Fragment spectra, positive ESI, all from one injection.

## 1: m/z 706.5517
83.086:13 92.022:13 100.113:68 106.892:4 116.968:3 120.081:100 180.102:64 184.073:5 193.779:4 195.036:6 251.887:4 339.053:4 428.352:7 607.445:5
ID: Small ions: 120.081 C8H10N+, 100.113 C6H14N+, 83.086 C6H11+. Commonly read as 120.081 (phenylalanine immonium), though other structures fit. RT 10.4 min.

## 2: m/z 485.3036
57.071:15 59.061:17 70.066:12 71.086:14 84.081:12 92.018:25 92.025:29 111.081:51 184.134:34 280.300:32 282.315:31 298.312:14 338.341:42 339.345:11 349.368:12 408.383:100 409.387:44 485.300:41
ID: Small ions: 111.081 C7H11O+, 92.025 C4H2N3+, 84.081 C5H10N+, 70.066 C4H8N+, 59.061 C2H7N2+. RT 10.9 min.

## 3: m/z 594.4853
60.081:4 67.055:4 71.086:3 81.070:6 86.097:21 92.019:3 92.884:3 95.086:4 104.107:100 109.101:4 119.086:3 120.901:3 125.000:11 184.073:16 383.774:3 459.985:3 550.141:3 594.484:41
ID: Probably LPC O-24:0, C32H68NO6P, as [M+H]+. Estimated probability 0.75. RT 12.3 min.

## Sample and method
Organism or sample type: Homo sapiens
MS platform: Q-Exactive MS
Study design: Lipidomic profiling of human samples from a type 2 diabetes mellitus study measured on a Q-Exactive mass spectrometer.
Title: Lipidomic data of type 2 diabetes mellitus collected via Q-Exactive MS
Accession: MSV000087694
